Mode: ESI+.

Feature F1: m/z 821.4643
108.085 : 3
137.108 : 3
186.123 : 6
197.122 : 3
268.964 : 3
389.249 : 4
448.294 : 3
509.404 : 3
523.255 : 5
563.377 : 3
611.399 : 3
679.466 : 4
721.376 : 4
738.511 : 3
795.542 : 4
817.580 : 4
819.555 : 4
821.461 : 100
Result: Best ion formula, uncertain: C42H70NaO14+. This scan alone may not settle the call. Retention time: 10.1 min.

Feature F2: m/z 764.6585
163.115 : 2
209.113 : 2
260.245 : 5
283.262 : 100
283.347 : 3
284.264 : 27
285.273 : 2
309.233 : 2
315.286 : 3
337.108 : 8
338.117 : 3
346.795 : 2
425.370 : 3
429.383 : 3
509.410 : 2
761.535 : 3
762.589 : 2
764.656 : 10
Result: [M+NH4]+ of C43H86O9; a weak lead is CCCCCCCCCCCCCCCC(=O)OCCOCCOCCOCCOCCOCCOCCOCCCCCCCCCCCCC or something close to it. Retention time: 10.1 min.
Possible structures for C43H86O9 [M+NH4]+ (probability): CCCCCCCCCCCCCCCC(=O)OCCOCCOCCOCCOCCOCCOCCOCCCCCCCCCCCCC, p=0.51; something else, p=0.49

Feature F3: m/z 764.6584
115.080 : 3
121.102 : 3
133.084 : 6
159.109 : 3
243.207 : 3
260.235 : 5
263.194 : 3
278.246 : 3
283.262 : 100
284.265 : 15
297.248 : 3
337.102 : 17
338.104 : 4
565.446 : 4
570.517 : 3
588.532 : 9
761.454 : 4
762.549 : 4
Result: Best ion formula, uncertain: C43H90NO9+. Retention time: 10.1 min.
Possible structures for C43H86O9 [M+NH4]+ (probability): CCCCCCCCCCCCCCCC(=O)OCCOCCOCCOCCOCCOCCOCCOCCCCCCCCCCCCC, p=0.54; something else, p=0.46

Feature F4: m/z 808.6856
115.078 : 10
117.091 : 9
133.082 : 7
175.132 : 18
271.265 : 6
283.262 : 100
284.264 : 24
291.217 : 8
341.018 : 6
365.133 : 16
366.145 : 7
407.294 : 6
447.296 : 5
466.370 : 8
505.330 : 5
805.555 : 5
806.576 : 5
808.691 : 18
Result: [M+NH4]+ of C45H90O10; a weak lead is CCCCCCCCCCCCCCCC(=O)OCCOCCOCCOCCOCCOCCOCCOCCOCCCCCCCCCCCCC or something close to it. This scan alone may not settle the call. Retention time: 10.1 min.
Possible structures for C45H90O10 [M+NH4]+ (probability): CCCCCCCCCCCCCCCC(=O)OCCOCCOCCOCCOCCOCCOCCOCCOCCCCCCCCCCCCC, p=0.70; something else, p=0.30

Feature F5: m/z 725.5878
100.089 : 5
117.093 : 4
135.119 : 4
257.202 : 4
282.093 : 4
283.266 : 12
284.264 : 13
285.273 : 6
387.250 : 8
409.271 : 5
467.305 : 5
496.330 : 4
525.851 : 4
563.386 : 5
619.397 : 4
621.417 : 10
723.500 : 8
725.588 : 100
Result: Best ion formula, uncertain: C41H82NaO8+. Another ion of the same compound would help confirm this. Retention time: 10.1 min.

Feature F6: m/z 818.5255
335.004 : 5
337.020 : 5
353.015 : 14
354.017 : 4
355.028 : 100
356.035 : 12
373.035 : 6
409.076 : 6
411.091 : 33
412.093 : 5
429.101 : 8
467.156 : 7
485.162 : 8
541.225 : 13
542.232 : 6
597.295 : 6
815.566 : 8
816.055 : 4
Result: Best ion formula, uncertain: C42H76NO14+. Another ion of the same compound would help confirm this. Retention time: 10.1 min.

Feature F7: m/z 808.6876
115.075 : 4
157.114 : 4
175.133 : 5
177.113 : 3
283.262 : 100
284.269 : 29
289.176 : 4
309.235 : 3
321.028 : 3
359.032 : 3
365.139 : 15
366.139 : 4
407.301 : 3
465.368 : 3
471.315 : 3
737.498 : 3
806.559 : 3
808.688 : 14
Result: Best ion formula, uncertain: C45H94NO10+. Retention time: 10.1 min.
Possible structures for C45H90O10 [M+NH4]+ (probability): CCCCCCCCCCCCCCCC(=O)OCCOCCOCCOCCOCCOCCOCCOCCOCCCCCCCCCCCCC, p=0.48; something else, p=0.52

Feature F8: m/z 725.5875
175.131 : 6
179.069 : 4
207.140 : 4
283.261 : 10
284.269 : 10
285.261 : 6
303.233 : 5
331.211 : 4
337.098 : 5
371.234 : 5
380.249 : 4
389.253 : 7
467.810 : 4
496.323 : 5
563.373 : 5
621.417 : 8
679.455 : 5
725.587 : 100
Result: Best ion formula, uncertain: C41H82NaO8+. Another ion of the same compound would help confirm this. Retention time: 10.2 min.

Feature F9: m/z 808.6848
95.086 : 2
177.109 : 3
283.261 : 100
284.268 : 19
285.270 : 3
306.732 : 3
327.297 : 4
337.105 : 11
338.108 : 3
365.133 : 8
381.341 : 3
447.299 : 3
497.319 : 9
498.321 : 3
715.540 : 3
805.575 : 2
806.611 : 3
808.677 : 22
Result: Best ion formula, uncertain: C45H94NO10+. Retention time: 10.2 min.
Possible structures for C45H90O10 [M+NH4]+ (probability): CCCCCCCCCCCCCCCC(=O)OCCOCCOCCOCCOCCOCCOCCOCCOCCCCCCCCCCCCC, p=0.48; something else, p=0.52

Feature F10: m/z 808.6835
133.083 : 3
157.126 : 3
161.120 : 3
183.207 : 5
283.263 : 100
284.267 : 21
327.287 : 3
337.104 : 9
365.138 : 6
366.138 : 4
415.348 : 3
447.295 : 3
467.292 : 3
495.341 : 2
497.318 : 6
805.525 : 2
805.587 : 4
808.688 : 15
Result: [M+NH4]+ of C45H90O10; a weak lead is CCCCCCCCCCCCCCCC(=O)OCCOCCOCCOCCOCCOCCOCCOCCOCCCCCCCCCCCCC or something close to it. This scan alone may not settle the call. Retention time: 10.2 min.
Possible structures for C45H90O10 [M+NH4]+ (probability): CCCCCCCCCCCCCCCC(=O)OCCOCCOCCOCCOCCOCCOCCOCCOCCCCCCCCCCCCC, p=0.70; something else, p=0.30

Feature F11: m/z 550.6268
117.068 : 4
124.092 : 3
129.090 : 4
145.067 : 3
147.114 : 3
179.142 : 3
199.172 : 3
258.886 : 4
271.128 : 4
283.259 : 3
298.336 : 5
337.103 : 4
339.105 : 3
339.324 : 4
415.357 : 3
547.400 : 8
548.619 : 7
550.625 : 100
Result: Best ion formula, uncertain: C38H80N+. Retention time: 10.2 min.

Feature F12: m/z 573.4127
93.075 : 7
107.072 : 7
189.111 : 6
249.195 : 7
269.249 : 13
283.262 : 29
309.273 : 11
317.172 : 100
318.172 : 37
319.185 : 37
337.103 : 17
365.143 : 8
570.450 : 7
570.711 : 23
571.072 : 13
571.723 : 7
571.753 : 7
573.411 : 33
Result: Assigned ions: 317.172 C19H25O4+, 283.262 C18H35O2+, 189.111 C9H17O4+. Best ion formula, uncertain: C35H57O6+. Retention time: 10.2 min.

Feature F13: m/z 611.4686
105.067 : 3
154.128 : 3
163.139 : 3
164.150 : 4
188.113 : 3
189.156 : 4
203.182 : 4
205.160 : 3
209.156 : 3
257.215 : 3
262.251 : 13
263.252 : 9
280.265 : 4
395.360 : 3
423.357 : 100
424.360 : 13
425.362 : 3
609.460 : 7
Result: Best ion formula, uncertain: C39H63O5+. This scan alone may not settle the call. Much of the strong signal is not assigned to this ion. Retention time: 10.3 min.

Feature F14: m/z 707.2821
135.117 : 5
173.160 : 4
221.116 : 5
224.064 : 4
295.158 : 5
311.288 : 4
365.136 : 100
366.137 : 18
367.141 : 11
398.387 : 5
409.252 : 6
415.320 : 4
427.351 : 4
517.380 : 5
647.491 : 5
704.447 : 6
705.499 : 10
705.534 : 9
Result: Best ion formula, uncertain: C40H44NaO10+. This scan alone may not settle the call. Retention time: 10.3 min.

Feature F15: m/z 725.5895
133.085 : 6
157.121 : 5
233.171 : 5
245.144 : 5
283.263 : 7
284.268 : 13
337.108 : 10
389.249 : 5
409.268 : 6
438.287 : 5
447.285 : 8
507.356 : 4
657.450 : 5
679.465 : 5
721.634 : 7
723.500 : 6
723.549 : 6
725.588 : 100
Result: Best ion formula, uncertain: C41H82NaO8+. Another ion of the same compound would help confirm this. Retention time: 10.3 min.

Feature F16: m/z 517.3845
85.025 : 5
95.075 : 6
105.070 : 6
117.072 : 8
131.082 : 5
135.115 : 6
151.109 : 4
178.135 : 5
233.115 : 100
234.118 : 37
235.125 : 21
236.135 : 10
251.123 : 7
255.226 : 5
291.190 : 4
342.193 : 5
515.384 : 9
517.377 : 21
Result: Best ion formula, uncertain: C30H54NaO5+. Another ion of the same compound would help confirm this. Retention time: 10.3 min.

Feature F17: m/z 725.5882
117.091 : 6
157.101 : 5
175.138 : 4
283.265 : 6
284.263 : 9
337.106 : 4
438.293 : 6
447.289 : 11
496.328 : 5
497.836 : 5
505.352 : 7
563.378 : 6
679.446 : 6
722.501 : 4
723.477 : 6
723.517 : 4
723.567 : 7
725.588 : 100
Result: Best ion formula, uncertain: C41H82NaO8+. Another ion of the same compound would help confirm this. Retention time: 10.3 min.

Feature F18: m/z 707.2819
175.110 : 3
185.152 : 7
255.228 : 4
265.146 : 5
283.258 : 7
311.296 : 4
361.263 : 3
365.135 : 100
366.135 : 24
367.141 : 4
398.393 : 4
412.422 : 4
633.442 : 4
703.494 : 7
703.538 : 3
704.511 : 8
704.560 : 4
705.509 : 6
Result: Best ion formula, uncertain: C40H44NaO10+. This scan alone may not settle the call. Retention time: 10.3 min.

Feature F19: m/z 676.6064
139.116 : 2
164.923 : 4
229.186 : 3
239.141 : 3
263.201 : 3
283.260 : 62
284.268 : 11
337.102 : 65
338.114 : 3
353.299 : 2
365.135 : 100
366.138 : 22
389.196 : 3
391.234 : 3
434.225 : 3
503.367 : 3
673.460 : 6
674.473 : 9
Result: Best ion formula, uncertain: C39H82NO7+. Retention time: 10.3 min.

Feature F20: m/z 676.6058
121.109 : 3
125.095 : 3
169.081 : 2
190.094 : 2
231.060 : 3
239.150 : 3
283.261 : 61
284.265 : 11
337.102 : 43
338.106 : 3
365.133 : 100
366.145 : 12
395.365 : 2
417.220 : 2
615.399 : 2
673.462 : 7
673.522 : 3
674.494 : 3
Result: Best ion formula, uncertain: C39H82NO7+. Retention time: 10.4 min.

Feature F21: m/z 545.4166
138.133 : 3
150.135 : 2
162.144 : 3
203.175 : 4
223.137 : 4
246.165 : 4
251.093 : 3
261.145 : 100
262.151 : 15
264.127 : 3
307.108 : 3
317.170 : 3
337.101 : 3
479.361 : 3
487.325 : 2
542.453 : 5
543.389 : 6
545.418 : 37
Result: Best ion formula, uncertain: C32H58NaO5+. This scan alone may not settle the call. Retention time: 10.5 min.

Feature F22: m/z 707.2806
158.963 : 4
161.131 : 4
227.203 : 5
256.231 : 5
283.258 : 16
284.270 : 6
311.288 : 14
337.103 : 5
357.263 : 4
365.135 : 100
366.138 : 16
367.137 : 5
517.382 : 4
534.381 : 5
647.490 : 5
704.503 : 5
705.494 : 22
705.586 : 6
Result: Best ion formula, uncertain: C40H44NaO10+. Retention time: 10.5 min.

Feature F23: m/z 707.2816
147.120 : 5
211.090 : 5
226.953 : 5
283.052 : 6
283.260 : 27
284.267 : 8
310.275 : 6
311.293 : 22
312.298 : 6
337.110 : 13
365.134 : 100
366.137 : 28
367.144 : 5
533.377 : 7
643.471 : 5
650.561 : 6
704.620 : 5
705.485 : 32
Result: Best ion formula, uncertain: C40H44NaO10+. Retention time: 10.5 min.

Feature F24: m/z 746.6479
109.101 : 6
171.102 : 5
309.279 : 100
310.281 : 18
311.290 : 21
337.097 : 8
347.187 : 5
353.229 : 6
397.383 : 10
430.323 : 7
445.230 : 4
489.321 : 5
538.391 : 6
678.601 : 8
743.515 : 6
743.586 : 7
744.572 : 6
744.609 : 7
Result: Best ion formula, uncertain: C43H88NO8+. Another ion of the same compound would help confirm this. Retention time: 10.6 min.

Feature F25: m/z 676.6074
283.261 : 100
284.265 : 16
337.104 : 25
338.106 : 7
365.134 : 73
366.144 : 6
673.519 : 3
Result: Likely CCCCCCCCCCCCCCCC(=O)OCCOCCOCCOCCOCCOCCCCCCCCCCCCC or a close isomer (C39H78O7, [M+NH4]+). Retention time: 10.6 min.

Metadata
Organism or sample type: Homo sapiens
MS platform: maXis
Study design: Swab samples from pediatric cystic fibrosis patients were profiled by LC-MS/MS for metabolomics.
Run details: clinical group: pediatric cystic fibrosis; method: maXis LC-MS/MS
Project: Pediatric CF samples
Keywords: Cystic fibrosis, pediatric
Repository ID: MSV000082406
